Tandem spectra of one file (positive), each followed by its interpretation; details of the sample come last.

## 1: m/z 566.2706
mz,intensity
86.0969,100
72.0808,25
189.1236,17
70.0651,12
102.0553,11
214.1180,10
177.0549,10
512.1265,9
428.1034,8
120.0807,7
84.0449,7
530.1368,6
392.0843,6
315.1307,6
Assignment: Small ions: 120.0807 C8H10N+, 102.0553 C4H8NO2+, 86.0969 C5H12N+, 84.0449 C4H6NO+, 72.0808 C4H10N+, 70.0651 C4H8N+. Commonly read as 86.0969 (leucine or isoleucine immonium), though other structures fit. Candidate ion formulas, none certain: C27H40N3O10+ (79% of fragment height). The spectrum may be mixed. tR 7.6 min. Collision energy 30.

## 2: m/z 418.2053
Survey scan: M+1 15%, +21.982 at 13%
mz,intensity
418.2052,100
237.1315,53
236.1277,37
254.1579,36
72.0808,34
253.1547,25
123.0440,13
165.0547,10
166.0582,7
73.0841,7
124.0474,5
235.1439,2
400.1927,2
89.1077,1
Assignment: Ion C22H29N2O6+, likely [M+H]+ of C22H28N2O6; structure open. Likely class: Phenols. What was isolated is the M+1 isotope of that ion. tR 7.6 min. Collision energy 30.

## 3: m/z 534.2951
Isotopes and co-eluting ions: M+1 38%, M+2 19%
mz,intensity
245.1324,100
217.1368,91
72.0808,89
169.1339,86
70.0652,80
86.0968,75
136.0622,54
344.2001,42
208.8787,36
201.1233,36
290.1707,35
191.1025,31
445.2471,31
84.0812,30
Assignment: Small ions: 169.1339 C9H17N2O+, 136.0622 C5H6N5+, 86.0968 C5H12N+, 84.0812 C5H10N+, 72.0808 C4H10N+, 70.0652 C4H8N+. Commonly read as 136.0622 (protonated adenine), 86.0968 (leucine or isoleucine immonium), 84.0812 (lysine or pipecolate immonium), though other structures fit. Candidate ion formulas, none certain: C23H44N5O7S+ (95% of fragment height). tR 7.6 min. Collision energy 30.

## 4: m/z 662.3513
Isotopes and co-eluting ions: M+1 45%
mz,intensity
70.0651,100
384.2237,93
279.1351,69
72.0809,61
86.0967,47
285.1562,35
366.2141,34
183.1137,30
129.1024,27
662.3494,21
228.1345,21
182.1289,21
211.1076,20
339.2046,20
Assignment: Ion C31H48N7O9+, likely [M+H]+ of C31H47N7O9; structure open. tR 7.7 min. Collision energy 30.
Peaks: 662.3494 C31H48N7O9+ (precursor); 366.2141 C17H28N5O4+; 285.1562 C12H21N4O4+; 228.1345 C10H18N3O3+; 211.1076 C10H15N2O3+; 183.1137 C9H15N2O2+; 182.1289 C9H16N3O+; 129.1024 C6H13N2O+; 86.0967 C5H12N+; 72.0809 C4H10N+; 70.0651 C4H8N+
Possible structures for C31H47N7O9 [M+H]+ (probability): CC(C)C(NC(=O)C(N)CCC(N)=O)C(=O)NCC(=O)NC(C(=O)N1CCCC1C(=O)NC(Cc1ccc(O)cc1)C(=O)O)C(C)C (in silico): 19%; not listed: 81%

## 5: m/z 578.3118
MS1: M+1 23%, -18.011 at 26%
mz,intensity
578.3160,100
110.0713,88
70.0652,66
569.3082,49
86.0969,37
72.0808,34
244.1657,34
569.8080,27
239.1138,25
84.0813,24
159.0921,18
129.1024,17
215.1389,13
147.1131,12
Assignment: Small ions: 159.0921 C10H11N2+, 147.1131 C6H15N2O2+, 129.1024 C6H13N2O+, 110.0713 C5H8N3+, 86.0969 C5H12N+, 84.0813 C5H10N+, 72.0808 C4H10N+, 70.0652 C4H8N+. Commonly read as 159.0921 (tryptophan immonium), 110.0713 (histidine immonium), 86.0969 (leucine or isoleucine immonium), though other structures fit. tR 7.9 min. Collision energy 30.

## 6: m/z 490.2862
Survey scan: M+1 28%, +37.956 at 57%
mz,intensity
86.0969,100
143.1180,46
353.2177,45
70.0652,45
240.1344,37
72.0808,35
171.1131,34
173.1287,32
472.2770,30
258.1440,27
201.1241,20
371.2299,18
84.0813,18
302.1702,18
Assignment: Losses from the precursor: H2O to 472.2770. Small ions: 173.1287 C8H17N2O2+, 171.1131 C8H15N2O2+, 143.1180 C7H15N2O+, 86.0969 C5H12N+, 84.0813 C5H10N+, 72.0808 C4H10N+, 70.0652 C4H8N+. Commonly read as 86.0969 (leucine or isoleucine immonium), 84.0813 (lysine or pipecolate immonium), 70.0652 (proline immonium), though other structures fit. tR 8.0 min. Collision energy 30.

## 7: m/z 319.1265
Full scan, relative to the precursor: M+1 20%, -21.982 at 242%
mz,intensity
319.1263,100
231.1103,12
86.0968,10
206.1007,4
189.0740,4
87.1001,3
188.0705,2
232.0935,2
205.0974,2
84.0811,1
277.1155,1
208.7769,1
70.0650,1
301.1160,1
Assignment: Ion formula probably C14H20N2NaO5+. tR 8.0 min. Collision energy 30.
Peaks: 319.1263 C14H20N2NaO5+ (precursor); 301.1160 C14H18N2NaO4+ loss of H2O; 277.1155 C12H18N2NaO4+ loss of C2H2O; 231.1103 C11H16N2NaO2+ loss of C3H4O3; 205.0974 C11H13N2O2+; 189.0740 C6H14NaO5+; 188.0705 C11H10NO2+; 86.0968 C5H12N+; 84.0811 C5H10N+; 70.0650 C4H8N+

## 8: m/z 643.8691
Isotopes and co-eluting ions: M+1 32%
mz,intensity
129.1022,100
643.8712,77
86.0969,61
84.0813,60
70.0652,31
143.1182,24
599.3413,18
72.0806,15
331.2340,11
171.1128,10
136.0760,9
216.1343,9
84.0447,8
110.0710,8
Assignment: Small ions: 171.1128 C8H15N2O2+, 143.1182 C7H15N2O+, 136.0760 C8H10NO+, 129.1022 C6H13N2O+, 110.0710 C5H8N3+, 86.0969 C5H12N+, 84.0813 C5H10N+, 84.0447 C4H6NO+, 72.0806 C4H10N+, 70.0652 C4H8N+. Commonly read as 86.0969 (leucine or isoleucine immonium), 84.0813 (lysine or pipecolate immonium), 70.0652 (proline immonium), though other structures fit. tR 8.1 min. Collision energy 30.

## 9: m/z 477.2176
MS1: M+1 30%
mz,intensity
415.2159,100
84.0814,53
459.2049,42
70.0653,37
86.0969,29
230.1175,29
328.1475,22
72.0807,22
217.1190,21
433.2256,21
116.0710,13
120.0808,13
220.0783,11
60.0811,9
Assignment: Small ions: 120.0808 C8H10N+, 116.0710 C5H10NO2+, 86.0969 C5H12N+, 84.0814 C5H10N+, 72.0807 C4H10N+, 70.0653 C4H8N+, 60.0811 C3H10N+. Commonly read as 86.0969 (leucine or isoleucine immonium), 84.0814 (lysine or pipecolate immonium), 70.0653 (proline immonium), though other structures fit. Candidate ion formulas, none certain: C23H33N4O5S+ (92% of fragment height). tR 8.1 min. Collision energy 30.

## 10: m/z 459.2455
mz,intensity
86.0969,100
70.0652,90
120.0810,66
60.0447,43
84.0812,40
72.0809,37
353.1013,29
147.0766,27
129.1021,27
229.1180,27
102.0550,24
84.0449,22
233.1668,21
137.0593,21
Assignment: Small ions: 147.0766 C5H11N2O3+, 129.1021 C6H13N2O+, 120.0810 C8H10N+, 102.0550 C4H8NO2+, 86.0969 C5H12N+, 84.0812 C5H10N+, 84.0449 C4H6NO+, 72.0809 C4H10N+, 70.0652 C4H8N+, 60.0447 C2H6NO+. Commonly read as 120.0810 (phenylalanine immonium), 86.0969 (leucine or isoleucine immonium), 84.0812 (lysine or pipecolate immonium), though other structures fit. The spectrum may be mixed. tR 8.1 min. Collision energy 30.

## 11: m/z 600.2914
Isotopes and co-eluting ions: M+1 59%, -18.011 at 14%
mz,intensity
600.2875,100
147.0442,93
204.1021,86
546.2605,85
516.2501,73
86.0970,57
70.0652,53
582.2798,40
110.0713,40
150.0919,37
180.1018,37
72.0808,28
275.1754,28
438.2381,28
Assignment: Losses from the precursor: H2O to 582.2798, 3 H2O to 546.2605, C6H10O5 to 438.2381. Candidate ion formulas, none certain: C31H42N3O9+ (100% of fragment height). Top candidate: [M+H]+ of C31H41N3O9. If C31H42N3O9+: fragments: 582.2798 C31H40N3O8+, 546.2605 C31H36N3O6+, 516.2501 C30H34N3O5+, 438.2381 C25H32N3O4+, 275.1754 C16H23N2O2+, 204.1021 C12H14NO2+, 180.1018 C10H14NO2+, 150.0919 C9H12NO+, 147.0442 C9H7O2+, 110.0713 C5H8N3+, 86.0970 C5H12N+, 72.0808 C4H10N+, 70.0652 C4H8N+. tR 8.2 min. Collision energy 30.

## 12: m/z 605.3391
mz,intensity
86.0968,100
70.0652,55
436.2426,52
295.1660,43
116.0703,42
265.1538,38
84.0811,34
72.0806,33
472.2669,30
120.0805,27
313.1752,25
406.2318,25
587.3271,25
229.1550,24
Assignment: Ion C27H49N4O11+, likely [M+H]+ of C27H48N4O11; structure open. tR 8.2 min. Collision energy 30.
Peaks: 587.3271 C27H47N4O10+ loss of H2O; 313.1752 C15H25N2O5+; 295.1660 C15H23N2O4+; 229.1550 C11H21N2O3+; 120.0805 C8H10N+; 116.0703 C5H10NO2+; 86.0968 C5H12N+; 84.0811 C5H10N+; 72.0806 C4H10N+; 70.0652 C4H8N+

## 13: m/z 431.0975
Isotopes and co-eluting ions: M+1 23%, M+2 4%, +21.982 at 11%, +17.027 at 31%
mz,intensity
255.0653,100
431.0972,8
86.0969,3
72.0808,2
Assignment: Ion C21H19O10+, likely [M+H]+ of C21H18O10; structure open. tR 8.2 min. Collision energy 30.
Peaks: 431.0972 C21H19O10+ (precursor); 255.0653 C15H11O4+

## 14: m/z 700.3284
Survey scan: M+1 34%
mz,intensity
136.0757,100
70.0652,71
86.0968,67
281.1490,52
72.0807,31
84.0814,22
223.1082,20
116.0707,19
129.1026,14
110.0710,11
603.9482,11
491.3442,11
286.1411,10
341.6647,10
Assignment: Small ions: 136.0757 C8H10NO+, 129.1026 C6H13N2O+, 116.0707 C5H10NO2+, 110.0710 C5H8N3+, 86.0968 C5H12N+, 72.0807 C4H10N+, 70.0652 C4H8N+. Commonly read as 136.0757 (tyrosine immonium), 86.0968 (leucine or isoleucine immonium), 70.0652 (proline immonium), though other structures fit. tR 8.4 min. Collision energy 30.

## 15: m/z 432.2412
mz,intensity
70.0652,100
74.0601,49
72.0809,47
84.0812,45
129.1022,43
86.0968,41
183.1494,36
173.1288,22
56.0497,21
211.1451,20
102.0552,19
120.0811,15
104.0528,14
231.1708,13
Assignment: Small ions: 173.1288 C8H17N2O2+, 129.1022 C6H13N2O+, 120.0811 C8H10N+, 102.0552 C4H8NO2+, 86.0968 C5H12N+, 84.0812 C5H10N+, 74.0601 C3H8NO+, 72.0809 C4H10N+, 70.0652 C4H8N+, 56.0497 C3H6N+. Commonly read as 120.0811 (phenylalanine immonium), 86.0968 (leucine or isoleucine immonium), 84.0812 (lysine or pipecolate immonium), though other structures fit. The spectrum may be mixed. tR 8.4 min. Collision energy 30.

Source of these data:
Mass spectrometer: Thermo Q Exactive Orbitrap
Sample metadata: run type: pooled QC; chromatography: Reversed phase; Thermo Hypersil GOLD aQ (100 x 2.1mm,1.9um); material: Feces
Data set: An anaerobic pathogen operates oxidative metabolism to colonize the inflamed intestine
